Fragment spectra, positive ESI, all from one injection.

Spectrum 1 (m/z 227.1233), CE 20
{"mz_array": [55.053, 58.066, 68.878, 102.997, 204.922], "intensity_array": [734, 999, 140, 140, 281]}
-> Low-mass fragments fit 58.066 C3H8N+, 55.053 C4H7+. No confident formula. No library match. Eluted at 27.5 min.

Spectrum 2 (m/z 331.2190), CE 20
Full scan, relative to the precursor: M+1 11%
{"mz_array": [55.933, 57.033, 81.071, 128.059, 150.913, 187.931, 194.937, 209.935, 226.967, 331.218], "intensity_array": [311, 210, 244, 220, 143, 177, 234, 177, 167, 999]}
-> Low-mass fragments fit 81.071 C6H9+, 57.033 C3H5O+. No confident formula. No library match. Eluted at 27.5 min.

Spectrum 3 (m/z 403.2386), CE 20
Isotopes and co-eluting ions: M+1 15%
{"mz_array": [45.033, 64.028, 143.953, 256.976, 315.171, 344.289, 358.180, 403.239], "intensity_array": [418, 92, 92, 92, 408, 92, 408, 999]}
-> Mass differences fit C2H7N to 358.180. Low-mass fragments fit 45.033 C2H5O+. No confident formula. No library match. Eluted at 27.5 min.

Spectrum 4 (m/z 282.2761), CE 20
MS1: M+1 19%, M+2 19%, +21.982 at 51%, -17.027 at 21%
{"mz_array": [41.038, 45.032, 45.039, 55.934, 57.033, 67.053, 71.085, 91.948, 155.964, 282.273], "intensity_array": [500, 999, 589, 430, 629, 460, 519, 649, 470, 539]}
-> Low-mass fragments fit 71.085 C5H11+, 57.033 C3H5O+, 45.032 C2H5O+, 41.038 C3H5+. No confident formula. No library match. Eluted at 27.6 min.

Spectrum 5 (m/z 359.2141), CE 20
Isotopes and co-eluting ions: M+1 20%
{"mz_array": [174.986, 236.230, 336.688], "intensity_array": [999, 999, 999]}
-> Tentative composition C20H32NaO4+. This scan alone may not settle the call. Eluted at 27.5 min.

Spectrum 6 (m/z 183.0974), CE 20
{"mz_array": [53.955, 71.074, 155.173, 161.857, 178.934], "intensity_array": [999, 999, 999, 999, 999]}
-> Tentative composition C6H11N6O+. Much of the strong signal is not assigned to this ion. Eluted at 27.5 min.

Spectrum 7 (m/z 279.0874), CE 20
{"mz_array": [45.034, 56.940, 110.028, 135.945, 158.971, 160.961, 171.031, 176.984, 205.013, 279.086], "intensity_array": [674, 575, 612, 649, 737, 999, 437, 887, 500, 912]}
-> Low-mass fragments fit 45.034 C2H5O+. No confident formula. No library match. Eluted at 27.6 min.

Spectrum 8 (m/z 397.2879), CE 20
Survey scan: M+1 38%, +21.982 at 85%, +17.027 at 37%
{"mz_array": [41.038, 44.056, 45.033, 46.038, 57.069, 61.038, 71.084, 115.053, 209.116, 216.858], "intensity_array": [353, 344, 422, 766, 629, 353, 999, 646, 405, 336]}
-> Low-mass fragments fit 71.084 C5H11+, 57.069 C4H9+, 45.033 C2H5O+, 41.038 C3H5+. No confident formula. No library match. Eluted at 27.6 min.

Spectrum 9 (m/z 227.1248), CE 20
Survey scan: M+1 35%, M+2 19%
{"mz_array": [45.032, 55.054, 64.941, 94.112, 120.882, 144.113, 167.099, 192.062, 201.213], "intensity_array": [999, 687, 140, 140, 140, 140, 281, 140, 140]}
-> Low-mass fragments fit 55.054 C4H7+, 45.032 C2H5O+. No confident formula. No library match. Eluted at 27.5 min.

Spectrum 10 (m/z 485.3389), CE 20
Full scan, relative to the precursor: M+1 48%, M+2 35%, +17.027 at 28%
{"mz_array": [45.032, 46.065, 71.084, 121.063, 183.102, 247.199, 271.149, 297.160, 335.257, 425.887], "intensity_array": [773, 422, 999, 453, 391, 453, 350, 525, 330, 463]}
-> Low-mass fragments fit 71.084 C5H11+, 46.065 C2H8N+, 45.032 C2H5O+. No confident formula. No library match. Eluted at 27.5 min.

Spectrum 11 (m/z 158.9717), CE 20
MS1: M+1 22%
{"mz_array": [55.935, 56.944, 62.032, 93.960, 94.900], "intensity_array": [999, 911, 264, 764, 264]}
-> Reads as inorganic or metal-containing ion. Eluted at 27.6 min.

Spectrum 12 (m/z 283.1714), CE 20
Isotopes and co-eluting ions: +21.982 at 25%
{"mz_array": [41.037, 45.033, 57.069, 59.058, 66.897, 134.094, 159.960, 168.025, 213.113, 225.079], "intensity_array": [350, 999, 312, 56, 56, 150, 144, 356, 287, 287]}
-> Tentative composition C12H27O7+. This scan alone may not settle the call. Eluted at 27.6 min.
Fragment ions: m/z 41.037 C3H5+; m/z 45.033 C2H5O+; m/z 57.069 C4H9+; m/z 213.113 C11H17O4+ (loss of CH10O3)
Chance of each structure for C12H26O7 [M+H]+: Hexaethylene glycol, OCCOCCOCCOCCOCCOCCO (0.21); none of these (0.79)

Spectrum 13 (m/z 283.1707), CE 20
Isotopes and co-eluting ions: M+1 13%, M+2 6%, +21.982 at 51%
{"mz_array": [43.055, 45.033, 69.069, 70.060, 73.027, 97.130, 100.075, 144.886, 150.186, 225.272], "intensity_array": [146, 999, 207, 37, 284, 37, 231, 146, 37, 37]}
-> Tentative composition C12H27O7+. This scan alone may not settle the call. Eluted at 27.5 min.
Fragment ions: m/z 43.055 C3H7+; m/z 45.033 C2H5O+; m/z 69.069 C5H9+; m/z 73.027 C3H5O2+
Chance of each structure for C12H26O7 [M+H]+: Hexaethylene glycol, OCCOCCOCCOCCOCCOCCO (0.21); none of these (0.79)

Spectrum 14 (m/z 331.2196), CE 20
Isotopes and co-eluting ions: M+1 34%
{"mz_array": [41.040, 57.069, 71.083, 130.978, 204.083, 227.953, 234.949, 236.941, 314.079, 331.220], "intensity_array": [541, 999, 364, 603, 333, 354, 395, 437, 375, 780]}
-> Low-mass fragments fit 71.083 C5H11+, 57.069 C4H9+, 41.040 C3H5+. No confident formula. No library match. Eluted at 27.5 min.

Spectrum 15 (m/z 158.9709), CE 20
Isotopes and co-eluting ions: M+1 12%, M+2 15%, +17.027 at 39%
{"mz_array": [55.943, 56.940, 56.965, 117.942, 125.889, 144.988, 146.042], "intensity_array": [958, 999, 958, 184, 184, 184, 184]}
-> Reads as inorganic or metal-containing ion. Eluted at 27.6 min.

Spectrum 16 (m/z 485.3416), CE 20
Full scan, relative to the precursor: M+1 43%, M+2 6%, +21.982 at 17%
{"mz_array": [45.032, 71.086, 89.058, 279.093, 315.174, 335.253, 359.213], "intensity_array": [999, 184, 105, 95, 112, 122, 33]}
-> Low-mass fragments fit 89.058 C4H9O2+, 71.086 C5H11+, 45.032 C2H5O+. No confident formula. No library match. Eluted at 27.5 min.

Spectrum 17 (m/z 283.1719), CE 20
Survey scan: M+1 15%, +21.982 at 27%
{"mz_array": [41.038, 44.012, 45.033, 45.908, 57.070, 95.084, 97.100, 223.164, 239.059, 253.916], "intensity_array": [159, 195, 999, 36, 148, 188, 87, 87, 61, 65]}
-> Tentative composition C12H27O7+. This scan alone may not settle the call. Eluted at 27.5 min.
Fragment ions: m/z 41.038 C3H5+; m/z 45.033 C2H5O+; m/z 57.070 C4H9+; m/z 95.084 C7H11+; m/z 97.100 C7H13+
Chance of each structure for C12H26O7 [M+H]+: Hexaethylene glycol, OCCOCCOCCOCCOCCOCCO (0.21); none of these (0.79)

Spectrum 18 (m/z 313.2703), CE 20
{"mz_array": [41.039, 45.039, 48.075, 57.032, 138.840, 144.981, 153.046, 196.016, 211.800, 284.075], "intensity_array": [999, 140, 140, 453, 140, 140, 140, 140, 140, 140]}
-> Composition C19H37O3+; not identified further. This scan alone may not settle the call. Eluted at 27.6 min.
Fragment ions: m/z 41.039 C3H5+; m/z 57.032 C3H5O+

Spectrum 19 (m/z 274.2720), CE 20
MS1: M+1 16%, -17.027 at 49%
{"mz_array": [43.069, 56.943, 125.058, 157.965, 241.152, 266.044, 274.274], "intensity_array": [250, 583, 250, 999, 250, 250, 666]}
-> Tentative composition C16H36NO2+. This ion alone may not settle the call. Much of the strong signal is not assigned to this ion. Eluted at 27.5 min.

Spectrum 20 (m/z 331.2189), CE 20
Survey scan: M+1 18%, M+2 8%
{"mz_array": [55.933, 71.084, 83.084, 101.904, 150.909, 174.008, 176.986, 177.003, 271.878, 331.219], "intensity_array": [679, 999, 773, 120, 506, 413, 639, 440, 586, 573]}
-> Low-mass fragments fit 83.084 C6H11+, 71.084 C5H11+. No confident formula. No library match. Eluted at 27.5 min.

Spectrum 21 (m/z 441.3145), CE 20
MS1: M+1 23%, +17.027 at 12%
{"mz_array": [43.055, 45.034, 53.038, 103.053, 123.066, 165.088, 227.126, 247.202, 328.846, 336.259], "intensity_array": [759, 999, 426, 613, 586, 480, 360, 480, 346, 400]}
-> Low-mass fragments fit 45.034 C2H5O+, 43.055 C3H7+. No confident formula. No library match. Eluted at 27.5 min.

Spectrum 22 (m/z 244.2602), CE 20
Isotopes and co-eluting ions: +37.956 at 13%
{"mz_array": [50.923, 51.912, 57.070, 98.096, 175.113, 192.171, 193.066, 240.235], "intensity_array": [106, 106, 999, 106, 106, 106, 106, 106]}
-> Tentative composition C15H34NO+. Eluted at 27.5 min.
Fragment ions: m/z 57.070 C4H9+; m/z 98.096 C6H12N+
Chance of each structure for C15H33NO [M+H]+: laurixamine, CCCCCCCCCCCCOCCCN (0.23); none of these (0.77)

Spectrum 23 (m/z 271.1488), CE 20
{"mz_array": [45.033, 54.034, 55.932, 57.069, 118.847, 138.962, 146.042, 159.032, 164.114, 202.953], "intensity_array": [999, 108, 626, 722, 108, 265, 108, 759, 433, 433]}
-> Low-mass fragments fit 57.069 C4H9+, 54.034 C3H4N+, 45.033 C2H5O+. No confident formula. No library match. Eluted at 27.6 min.

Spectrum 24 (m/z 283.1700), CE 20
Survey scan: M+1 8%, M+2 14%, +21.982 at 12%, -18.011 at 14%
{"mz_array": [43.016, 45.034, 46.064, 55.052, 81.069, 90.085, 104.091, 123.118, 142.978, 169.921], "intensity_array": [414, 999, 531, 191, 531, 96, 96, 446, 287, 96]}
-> Tentative composition C12H27O7+. This scan alone may not settle the call. Eluted at 27.5 min.
Fragment ions: m/z 43.016 C2H3O+; m/z 45.034 C2H5O+; m/z 55.052 C4H7+; m/z 81.069 C6H9+; m/z 123.118 C9H15+
Chance of each structure for C12H26O7 [M+H]+: Hexaethylene glycol, OCCOCCOCCOCCOCCOCCO (0.21); none of these (0.79)

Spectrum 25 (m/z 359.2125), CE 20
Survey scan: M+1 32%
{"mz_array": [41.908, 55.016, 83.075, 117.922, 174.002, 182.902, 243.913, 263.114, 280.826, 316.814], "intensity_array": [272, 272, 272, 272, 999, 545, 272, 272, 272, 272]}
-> Tentative composition C20H32NaO4+. This scan alone may not settle the call. Much of the strong signal is not assigned to this ion. Eluted at 27.5 min.

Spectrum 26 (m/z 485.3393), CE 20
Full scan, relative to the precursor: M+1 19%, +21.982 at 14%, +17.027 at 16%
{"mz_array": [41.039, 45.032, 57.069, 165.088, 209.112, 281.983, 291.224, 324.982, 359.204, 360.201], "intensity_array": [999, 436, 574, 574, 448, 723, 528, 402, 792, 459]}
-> Low-mass fragments fit 57.069 C4H9+, 45.032 C2H5O+, 41.039 C3H5+. No confident formula. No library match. Eluted at 27.5 min.

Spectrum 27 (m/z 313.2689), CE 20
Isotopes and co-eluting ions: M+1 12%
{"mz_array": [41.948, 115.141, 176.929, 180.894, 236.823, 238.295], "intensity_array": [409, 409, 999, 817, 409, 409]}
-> Composition C19H37O3+; not identified further. This scan alone may not settle the call. Much of the strong signal is not assigned to this ion. Eluted at 27.6 min.

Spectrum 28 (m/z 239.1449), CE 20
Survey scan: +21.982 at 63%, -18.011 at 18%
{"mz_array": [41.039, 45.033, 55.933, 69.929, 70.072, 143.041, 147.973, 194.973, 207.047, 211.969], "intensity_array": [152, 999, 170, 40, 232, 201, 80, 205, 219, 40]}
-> [M+H]+ of C10H22O6; best candidate, uncertain: pentaethylene glycol, OCCOCCOCCOCCOCCO. This scan alone may not settle the call. Eluted at 27.6 min.
Fragment ions: m/z 41.039 C3H5+; m/z 45.033 C2H5O+
Chance of each structure for C10H22O6 [M+H]+: pentaethylene glycol, OCCOCCOCCOCCOCCO (0.61); none of these (0.39)

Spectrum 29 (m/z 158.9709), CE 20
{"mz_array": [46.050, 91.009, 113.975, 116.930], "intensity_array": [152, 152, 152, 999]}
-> Reads as inorganic or metal-containing ion. Eluted at 27.6 min.

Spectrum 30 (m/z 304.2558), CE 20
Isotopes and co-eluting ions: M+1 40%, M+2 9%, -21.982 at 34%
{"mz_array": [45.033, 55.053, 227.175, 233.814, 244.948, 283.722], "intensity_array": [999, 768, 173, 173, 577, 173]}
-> Tentative composition C18H35NNaO+. This ion alone may not settle the call. Eluted at 27.5 min.
Fragment ions: m/z 45.033 C2H5O+; m/z 55.053 C4H7+

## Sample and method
Source: Homo sapiens
Mass spectrometer: Bruker TIMS tof MS
Extract: FASP filtrate
Material: urine
Run details: factor: Metabolite peak Area; sample source: Urine
Dataset: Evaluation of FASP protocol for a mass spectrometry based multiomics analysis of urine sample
